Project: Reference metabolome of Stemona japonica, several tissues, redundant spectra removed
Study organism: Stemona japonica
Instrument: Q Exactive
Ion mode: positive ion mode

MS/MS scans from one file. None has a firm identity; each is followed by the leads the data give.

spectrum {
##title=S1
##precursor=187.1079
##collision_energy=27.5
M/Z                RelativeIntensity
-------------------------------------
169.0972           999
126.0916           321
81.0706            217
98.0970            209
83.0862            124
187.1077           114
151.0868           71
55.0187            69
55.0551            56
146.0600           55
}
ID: Ion C8H15N2O3+, likely [M+H]+ of C8H14N2O3; structure open.
Structure candidates for C8H14N2O3 [M+H]+, most likely first: 4-(5-methyl-2-oxoimidazolidin-4-yl)butanoic acid, CC1NC(=O)NC1CCCC(=O)O, p=28%; something else, p=72%
Annotated peaks: 187.1077 precursor; 169.0972 C8H13N2O2+ (H2O lost); 151.0868 C8H11N2O+ (2 H2O lost); 126.0916 C7H12NO+ (CH3NO2 lost); 98.0970 C6H12N+ (C2H3NO3 lost); 83.0862 C6H11+ (C2H4N2O3 lost); 81.0706 C6H9+ (C2H6N2O3 lost); 55.0551 C4H7+ (C4H8N2O3 lost); 55.0187 C3H3O+ (C5H12N2O2 lost)

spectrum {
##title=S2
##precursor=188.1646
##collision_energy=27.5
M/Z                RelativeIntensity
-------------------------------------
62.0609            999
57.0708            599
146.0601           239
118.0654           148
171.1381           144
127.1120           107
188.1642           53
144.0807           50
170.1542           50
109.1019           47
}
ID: Tentative composition C10H22NO2+. This spectrum alone may not be enough to confirm it.
Structure candidates for C10H21NO2 [M+H]+, most likely first: NAE 8:0, CCCCCCCC(=O)NCCO, p=47%; something else, p=53%
Annotated peaks: 188.1642 precursor; 171.1381 C10H19O2+ (NH3 lost); 170.1542 C10H20NO+ (H2O lost); 127.1120 C8H15O+ (C2H7NO lost); 109.1019 C8H13+ (C2H9NO2 lost); 62.0609 C2H8NO+ (C8H14O lost); 57.0708 C4H9+ (C6H13NO2 lost)

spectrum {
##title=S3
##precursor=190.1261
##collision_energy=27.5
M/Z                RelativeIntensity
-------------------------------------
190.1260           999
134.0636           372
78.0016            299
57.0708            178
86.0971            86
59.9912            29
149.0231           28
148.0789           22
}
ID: Ion C9H20NOS+, likely [M+H]+ of C9H19NOS; structure open.
Annotated peaks: 190.1260 precursor; 148.0789 C6H14NOS+ (C3H6 lost); 134.0636 C5H12NOS+ (C4H8 lost); 86.0971 C5H12N+ (C4H8OS lost); 78.0016 CH4NOS+ (C8H16 lost); 59.9912 CH2NS+ (C8H18O lost); 57.0708 C4H9+ (C5H11NOS lost)

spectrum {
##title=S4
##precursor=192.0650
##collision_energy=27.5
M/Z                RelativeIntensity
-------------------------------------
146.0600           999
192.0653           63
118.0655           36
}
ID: [M+H]+ of C10H9NO3; best candidate, uncertain: 5-hydroxyindole-3-acetic acid, O=C(O)Cc1c[nH]c2ccc(O)cc12.
Structure candidates for C10H9NO3 [M+H]+, most likely first: 5-hydroxyindole-3-acetic acid, O=C(O)Cc1c[nH]c2ccc(O)cc12, p=52%; (2-oxo-2,3-dihydro-1H-indol-3-yl)acetic acid, O=C(O)CC1C(O)=Nc2ccccc21, p=4%; something else, p=44%
Annotated peaks: 192.0653 precursor; 146.0600 C9H8NO+ (CH2O2 lost)

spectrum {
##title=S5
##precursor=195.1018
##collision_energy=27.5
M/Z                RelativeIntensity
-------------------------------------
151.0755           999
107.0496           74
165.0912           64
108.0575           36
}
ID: [M+H]+ of C11H14O3, probably 3-(3,4-dimethoxyphenyl)propanal, COc1ccc(CCC=O)cc1OC. Class: Benzene and substituted derivatives.
Structure candidates for C11H14O3 [M+H]+, most likely first: 3-(3,4-dimethoxyphenyl)propanal, COc1ccc(CCC=O)cc1OC, p=80%; something else, p=20%
Annotated peaks: 165.0912 C10H13O2+ (CH2O lost); 151.0755 C9H11O2+ (C2H4O lost); 107.0496 C7H7O+ hydroxybenzyl

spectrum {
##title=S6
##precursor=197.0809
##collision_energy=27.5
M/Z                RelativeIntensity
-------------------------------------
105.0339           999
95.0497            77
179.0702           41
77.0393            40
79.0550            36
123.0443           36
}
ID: [M+H]+ of C10H12O4, probably 2,3-dihydroxypropyl benzoate, O=C(OCC(O)CO)c1ccccc1. Class: Benzene and substituted derivatives.
Structure candidates for C10H12O4 [M+H]+, most likely first: 2,3-dihydroxypropyl benzoate, O=C(OCC(O)CO)c1ccccc1, p=71%; something else, p=29%
Annotated peaks: 179.0702 C10H11O3+ (H2O lost); 105.0339 C7H5O+ benzoyl; 95.0497 C6H7O+ (C4H6O3 lost); 77.0393 C6H5+ phenyl

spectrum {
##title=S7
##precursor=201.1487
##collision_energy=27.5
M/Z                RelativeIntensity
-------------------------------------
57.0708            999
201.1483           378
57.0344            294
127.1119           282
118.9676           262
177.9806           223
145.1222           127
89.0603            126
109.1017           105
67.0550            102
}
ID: Tentative composition C11H21O3+. This spectrum alone may not be enough to confirm it.
Annotated peaks: 201.1483 precursor; 145.1222 C8H17O2+ (C3H4O lost); 127.1119 C8H15O+ (C3H6O2 lost); 109.1017 C8H13+ (C3H8O3 lost); 67.0550 C5H7+ (C6H14O3 lost); 57.0708 C4H9+ (C7H12O3 lost); 57.0344 C3H5O+ (C8H16O2 lost)

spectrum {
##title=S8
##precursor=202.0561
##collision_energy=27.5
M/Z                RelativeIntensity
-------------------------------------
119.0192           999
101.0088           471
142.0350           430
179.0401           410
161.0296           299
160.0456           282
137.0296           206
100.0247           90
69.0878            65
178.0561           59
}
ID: Mass differences fit C2H2O to 160.0456, C2H4O2 to 142.0350. No confident formula. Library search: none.

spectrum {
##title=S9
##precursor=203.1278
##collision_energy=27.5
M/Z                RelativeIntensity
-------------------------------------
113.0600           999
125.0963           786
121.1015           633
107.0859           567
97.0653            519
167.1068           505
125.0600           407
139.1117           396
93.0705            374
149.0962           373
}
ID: Mass differences fit 2 H2O to 167.1068, 3 H2O to 149.0962, CH2O2 + H2O to 139.1117. Low-mass fragments fit 139.1117 C9H15O+, 125.0963 C8H13O+, 113.0600 C6H9O2+, 97.0653 C6H9O+. No confident formula. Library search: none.

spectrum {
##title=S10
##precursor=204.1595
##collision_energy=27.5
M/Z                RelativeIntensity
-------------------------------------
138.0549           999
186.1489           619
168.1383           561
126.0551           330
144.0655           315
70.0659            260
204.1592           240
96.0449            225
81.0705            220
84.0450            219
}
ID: Ion C10H22NO3+, likely [M+H]+ of C10H21NO3; structure open.
Structure candidates for C10H21NO3 [M+H]+, most likely first: NCC(O)CCCCCCCC(=O)O (in silico), p=7%; something else, p=93%
Annotated peaks: 204.1592 precursor; 186.1489 C10H20NO2+ (H2O lost); 168.1383 C10H18NO+ (2 H2O lost); 96.0449 C5H6NO+ (C5H16O2 lost); 84.0450 C4H6NO+ (C6H16O2 lost); 81.0705 C6H9+ (C4H13NO3 lost); 70.0659 C4H8N+ (C6H14O3 lost)

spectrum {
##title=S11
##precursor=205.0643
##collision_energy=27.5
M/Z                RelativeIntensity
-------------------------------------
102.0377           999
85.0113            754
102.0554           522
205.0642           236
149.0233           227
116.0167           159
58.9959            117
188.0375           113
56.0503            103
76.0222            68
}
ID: Ion C7H13N2O3S+, likely [M+H]+ of C7H12N2O3S; structure open. Class: Carboxylic acids and derivatives.
Structure candidates for C7H12N2O3S [M+H]+, most likely first: 2-[(2-methyl-1,3-thiazolidine-4-carbonyl)amino]acetic acid, CC1NC(C(=O)NCC(=O)O)CS1, p=24%; C=CSCC(N)C(=O)NCC(=O)O (in silico), p=4%; something else, p=72%
Annotated peaks: 205.0642 precursor; 188.0375 C7H10NO3S+ (NH3 lost); 116.0167 C4H6NOS+ (C3H7NO2 lost); 102.0554 C4H8NO2+ (C3H5NOS lost); 102.0377 C4H8NS+ (C3H5NO3 lost); 85.0113 C4H5S+ (C3H8N2O3 lost); 76.0222 C2H6NS+ (C5H7NO3 lost); 58.9959 C2H3S+ (C5H10N2O3 lost); 56.0503 C3H6N+ (C4H7NO3S lost)

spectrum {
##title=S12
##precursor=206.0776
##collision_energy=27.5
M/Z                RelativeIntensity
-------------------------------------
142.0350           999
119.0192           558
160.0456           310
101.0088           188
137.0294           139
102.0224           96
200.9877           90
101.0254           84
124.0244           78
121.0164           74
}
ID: Reads as magnesium adduct ion (MgC8H12N3O2+).

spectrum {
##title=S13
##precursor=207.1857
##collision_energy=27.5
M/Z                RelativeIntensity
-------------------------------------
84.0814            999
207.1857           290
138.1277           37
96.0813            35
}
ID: Ion C13H23N2+, likely [M+H]+ of C13H22N2; structure open.
Annotated peaks: 207.1857 precursor; 84.0814 C5H10N+ (C8H13N lost)

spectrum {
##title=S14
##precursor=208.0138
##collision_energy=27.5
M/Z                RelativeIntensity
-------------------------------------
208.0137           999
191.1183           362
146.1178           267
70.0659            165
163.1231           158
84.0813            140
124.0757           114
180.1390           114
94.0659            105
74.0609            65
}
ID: No confident formula. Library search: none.

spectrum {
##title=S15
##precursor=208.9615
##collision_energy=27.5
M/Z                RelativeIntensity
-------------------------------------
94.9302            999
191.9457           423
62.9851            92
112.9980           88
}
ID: Reads as inorganic or metal-containing ion.

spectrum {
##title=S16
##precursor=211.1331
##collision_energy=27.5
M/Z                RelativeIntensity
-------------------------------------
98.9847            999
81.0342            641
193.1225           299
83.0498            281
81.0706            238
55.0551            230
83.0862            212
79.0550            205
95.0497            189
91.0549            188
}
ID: Composition C12H19O3+; not identified further.
Structure candidates for C12H18O3 [M+H]+, most likely first: 2-furan-octanoic acid, O=C(O)CCCCCCCc1ccco1, p=47%; something else, p=53%
Annotated peaks: 193.1225 C12H17O2+ (H2O lost); 95.0497 C6H7O+ (C6H12O2 lost); 91.0549 C7H7+ (C5H12O3 lost); 83.0862 C6H11+ (C6H8O3 lost); 83.0498 C5H7O+ (C7H12O2 lost); 81.0706 C6H9+ (C6H10O3 lost); 81.0342 C5H5O+ (C7H14O2 lost); 79.0550 C6H7+ (C6H12O3 lost); 55.0551 C4H7+ (C8H12O3 lost)

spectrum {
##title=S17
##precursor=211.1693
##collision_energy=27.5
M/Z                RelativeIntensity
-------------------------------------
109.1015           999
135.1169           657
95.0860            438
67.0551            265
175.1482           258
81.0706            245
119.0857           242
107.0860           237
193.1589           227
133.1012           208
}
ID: Ion C13H23O2+, likely [M+H]+ of C13H22O2; structure open.
Annotated peaks: 193.1589 C13H21O+ (H2O lost); 175.1482 C13H19+ (2 H2O lost); 135.1169 C10H15+ (C3H8O2 lost); 133.1012 C10H13+ (C3H10O2 lost); 109.1015 C8H13+ (C5H10O2 lost); 107.0860 C8H11+ (C5H12O2 lost); 95.0860 C7H11+ (C6H12O2 lost); 81.0706 C6H9+ (C7H14O2 lost); 67.0551 C5H7+ (C8H16O2 lost)

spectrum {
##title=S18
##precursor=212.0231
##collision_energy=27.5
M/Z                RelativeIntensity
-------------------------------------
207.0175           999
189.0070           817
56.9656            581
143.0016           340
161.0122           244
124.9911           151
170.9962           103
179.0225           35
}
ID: Reads as calcium adduct ion (CaC7H10NO4+).

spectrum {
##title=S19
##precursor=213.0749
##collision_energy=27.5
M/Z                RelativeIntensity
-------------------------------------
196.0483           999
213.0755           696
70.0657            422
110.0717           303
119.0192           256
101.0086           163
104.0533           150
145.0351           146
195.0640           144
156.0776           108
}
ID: Mass differences fit NH3 to 196.0483, H2O to 195.0640. Formula candidates: C9H10N4NaO+, score 0.85; C4H14N4O4P+, score 0.09. If right, neutral C9H10N4O, [M+Na]+. If C9H10N4NaO+: peaks explained: 196.0483 C9H7N3NaO+, 195.0640 C9H8N4Na+, 110.0717 C5H8N3+, 70.0657 C4H8N+. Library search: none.

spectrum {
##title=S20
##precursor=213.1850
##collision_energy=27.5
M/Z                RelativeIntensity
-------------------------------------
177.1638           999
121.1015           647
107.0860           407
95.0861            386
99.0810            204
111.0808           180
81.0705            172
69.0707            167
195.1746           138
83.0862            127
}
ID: Ion C13H25O2+, likely [M+H]+ of C13H24O2; structure open.
Annotated peaks: 195.1746 C13H23O+ (H2O lost); 177.1638 C13H21+ (2 H2O lost); 111.0808 C7H11O+ (C6H14O lost); 107.0860 C8H11+ (C5H14O2 lost); 99.0810 C6H11O+ (C7H14O lost); 95.0861 C7H11+ (C6H14O2 lost); 83.0862 C6H11+ (C7H14O2 lost); 81.0705 C6H9+ (C7H16O2 lost); 69.0707 C5H9+ (C8H16O2 lost)

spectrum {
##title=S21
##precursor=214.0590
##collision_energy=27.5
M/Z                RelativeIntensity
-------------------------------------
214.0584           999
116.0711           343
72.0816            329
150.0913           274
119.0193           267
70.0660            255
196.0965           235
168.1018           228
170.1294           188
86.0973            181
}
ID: [M+K]+ of C6H13N3O3; best candidate, uncertain: Citrulline, NC(=O)NCCCC(N)C(=O)O. This spectrum alone may not be enough to confirm it.
Structure candidates for C6H13N3O3 [M+K]+, most likely first: Citrulline, NC(=O)NCCCC(N)C(=O)O, p=58%; something else, p=42%
Annotated peaks: 214.0584 precursor; 116.0711 C5H10NO2+ (CH3KN2O lost); 86.0973 C5H12N+ (CHKN2O3 lost); 72.0816 C4H10N+ (C2H3KN2O3 lost); 70.0660 C4H8N+ (C2H5KN2O3 lost)

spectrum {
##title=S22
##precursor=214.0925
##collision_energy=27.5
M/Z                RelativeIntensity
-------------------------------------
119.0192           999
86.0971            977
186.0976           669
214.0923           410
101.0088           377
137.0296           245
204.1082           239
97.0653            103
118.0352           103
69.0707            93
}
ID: Mass differences fit CO to 186.0976. No confident formula. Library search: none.

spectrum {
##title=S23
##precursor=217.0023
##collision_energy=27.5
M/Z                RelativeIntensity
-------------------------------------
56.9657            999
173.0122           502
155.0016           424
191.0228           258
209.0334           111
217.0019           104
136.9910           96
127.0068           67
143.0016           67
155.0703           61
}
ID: Mass differences fit CO2 to 173.0122. No confident formula. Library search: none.

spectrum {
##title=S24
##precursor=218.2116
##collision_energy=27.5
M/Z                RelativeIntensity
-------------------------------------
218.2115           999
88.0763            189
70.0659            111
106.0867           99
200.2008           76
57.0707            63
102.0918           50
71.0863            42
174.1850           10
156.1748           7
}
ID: [M+H]+ of C12H27NO2; best candidate, uncertain: 2-[2-hydroxyethyl(octyl)amino]ethanol, CCCCCCCCN(CCO)CCO. Class: Organonitrogen compounds.
Structure candidates, most likely first: 2-[2-hydroxyethyl(octyl)amino]ethanol, CCCCCCCCN(CCO)CCO as [M+H]+, p=60%; Dodecanoic acid, CCCCCCCCCCCC(=O)O as [M+NH4]+, p=7%; something else, p=33%
Annotated peaks: 218.2115 precursor; 200.2008 C12H26NO+ (H2O lost); 174.1850 C10H24NO+ (C2H4O lost); 106.0867 C4H12NO2+ (C8H16 lost); 102.0918 C5H12NO+ (C7H16O lost); 88.0763 C4H10NO+ (C8H18O lost); 71.0863 C5H11+ (C7H17NO2 lost); 70.0659 C4H8N+ (C8H20O2 lost); 57.0707 C4H9+ (C8H19NO2 lost)

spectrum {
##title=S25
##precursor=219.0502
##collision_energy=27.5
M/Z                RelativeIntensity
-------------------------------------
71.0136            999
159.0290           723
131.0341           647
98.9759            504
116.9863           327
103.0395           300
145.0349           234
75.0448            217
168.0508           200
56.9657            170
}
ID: Ion C8H11O7+, likely [M+H]+ of C8H10O7; structure open.
Annotated peaks: 159.0290 C6H7O5+ (C2H4O2 lost); 131.0341 C5H7O4+ (C3H4O3 lost); 103.0395 C4H7O3+ (C4H4O4 lost); 75.0448 C3H7O2+ (C5H4O5 lost); 71.0136 C3H3O2+ (C5H8O5 lost)

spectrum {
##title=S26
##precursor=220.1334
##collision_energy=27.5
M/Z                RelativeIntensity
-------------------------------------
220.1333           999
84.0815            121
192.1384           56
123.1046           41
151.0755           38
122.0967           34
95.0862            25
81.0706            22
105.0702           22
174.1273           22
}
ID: [M+H]+ of C13H17NO2; best candidate, uncertain: CC1=CC(=C2CCCN3CCCC23)OC1=O.
Structure candidates for C13H17NO2 [M+H]+, most likely first: CC1=CC(=C2CCCN3CCCC23)OC1=O, p=62%; Dihydrosecurinine, O=C1CC2=CCC3CC2(O1)C1CCCCN31, p=4%; CC12OC(=O)C=C1C=CCN1CCCCC12, p=4%; something else, p=30%
Annotated peaks: 220.1333 precursor; 192.1384 C12H18NO+ (CO lost); 174.1273 C12H16N+ (CH2O2 lost); 151.0755 C9H11O2+ (C4H7N lost); 122.0967 C8H12N+ (C5H6O2 lost); 105.0702 C8H9+ (C5H9NO2 lost); 95.0862 C7H11+ (C6H7NO2 lost); 84.0815 C5H10N+ (C8H8O2 lost); 81.0706 C6H9+ (C7H9NO2 lost)

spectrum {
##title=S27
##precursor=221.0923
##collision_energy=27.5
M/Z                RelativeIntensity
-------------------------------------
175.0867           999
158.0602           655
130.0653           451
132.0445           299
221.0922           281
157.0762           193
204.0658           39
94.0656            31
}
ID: [M+H]+ of C11H12N2O3; best candidate, uncertain: Oxindolylalanine, NC(CC1C(=O)Nc2ccccc21)C(=O)O. Class: Indoles and derivatives.
Structure candidates for C11H12N2O3 [M+H]+, most likely first: Oxindolylalanine, NC(CC1C(=O)Nc2ccccc21)C(=O)O, p=64%; O=C(O)C1CC2c3ccccc3NOC2N1, p=4%; 2-(3-amino-2-oxo-3,4-dihydro-1H-quinolin-4-yl)acetic acid, NC1C(=O)Nc2ccccc2C1CC(=O)O, p=4%; O=C(O)C1CC2(O)c3ccccc3NC2N1, p=3%; something else, p=25%
Annotated peaks: 221.0922 precursor; 175.0867 C10H11N2O+ (CH2O2 lost); 158.0602 C10H8NO+ (CH5NO2 lost); 157.0762 C10H9N2+ (CH2O2 + H2O lost); 132.0445 C8H6NO+ (C3H7NO2 lost); 130.0653 C9H8N+ (C2H5NO3 lost)

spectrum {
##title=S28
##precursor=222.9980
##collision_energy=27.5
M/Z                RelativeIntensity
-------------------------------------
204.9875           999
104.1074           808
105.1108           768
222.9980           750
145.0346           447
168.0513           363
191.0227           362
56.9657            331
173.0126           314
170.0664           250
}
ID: Ion C4H9NaO7P+, likely [M+Na]+ of C4H9O7P; structure open. Much of the strong signal is not assigned to this ion.

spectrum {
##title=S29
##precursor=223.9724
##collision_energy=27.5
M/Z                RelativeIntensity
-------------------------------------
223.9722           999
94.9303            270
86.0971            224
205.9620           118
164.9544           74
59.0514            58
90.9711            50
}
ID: Reads as inorganic or metal-containing ion.

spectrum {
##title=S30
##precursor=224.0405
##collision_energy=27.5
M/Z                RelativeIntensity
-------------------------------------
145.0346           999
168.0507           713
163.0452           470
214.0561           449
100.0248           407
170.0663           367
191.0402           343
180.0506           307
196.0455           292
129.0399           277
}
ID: Mass differences fit CO to 196.0455, CO2 to 180.0506. No confident formula. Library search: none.

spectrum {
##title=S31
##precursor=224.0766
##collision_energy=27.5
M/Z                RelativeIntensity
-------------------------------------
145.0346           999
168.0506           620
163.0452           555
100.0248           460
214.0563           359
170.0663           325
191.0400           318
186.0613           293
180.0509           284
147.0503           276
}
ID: Tentative composition C7H14NO7+. This spectrum alone may not be enough to confirm it.

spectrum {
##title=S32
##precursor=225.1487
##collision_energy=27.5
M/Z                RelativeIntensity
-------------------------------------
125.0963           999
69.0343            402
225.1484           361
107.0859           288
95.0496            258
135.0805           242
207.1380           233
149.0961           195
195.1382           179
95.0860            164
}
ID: Ion C13H21O3+, likely [M+H]+ of C13H20O3; structure open.
Annotated peaks: 225.1484 precursor; 207.1380 C13H19O2+ (H2O lost); 195.1382 C12H19O2+ (CH2O lost); 149.0961 C10H13O+ (C3H8O2 lost); 135.0805 C9H11O+ (C4H10O2 lost); 125.0963 C8H13O+ (C5H8O2 lost); 107.0859 C8H11+ (C5H10O3 lost); 95.0860 C7H11+ (C6H10O3 lost); 95.0496 C6H7O+ (C7H14O2 lost); 69.0343 C4H5O+ (C9H16O2 lost)

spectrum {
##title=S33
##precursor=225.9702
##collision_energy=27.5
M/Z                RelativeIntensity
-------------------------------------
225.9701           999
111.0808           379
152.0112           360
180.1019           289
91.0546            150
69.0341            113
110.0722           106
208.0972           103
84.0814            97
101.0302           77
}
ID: No confident formula. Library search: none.

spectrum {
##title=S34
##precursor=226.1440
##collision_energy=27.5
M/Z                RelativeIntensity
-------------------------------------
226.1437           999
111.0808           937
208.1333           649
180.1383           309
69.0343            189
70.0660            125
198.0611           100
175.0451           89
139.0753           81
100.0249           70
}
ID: Ion C12H20NO3+, likely [M+H]+ of C12H19NO3; structure open.
Annotated peaks: 226.1437 precursor; 208.1333 C12H18NO2+ (H2O lost); 180.1383 C11H18NO+ (CH2O2 lost); 139.0753 C8H11O2+ (C4H9NO lost); 111.0808 C7H11O+ (C5H9NO2 lost); 70.0660 C4H8N+ (C8H12O3 lost); 69.0343 C4H5O+ (C8H15NO2 lost)
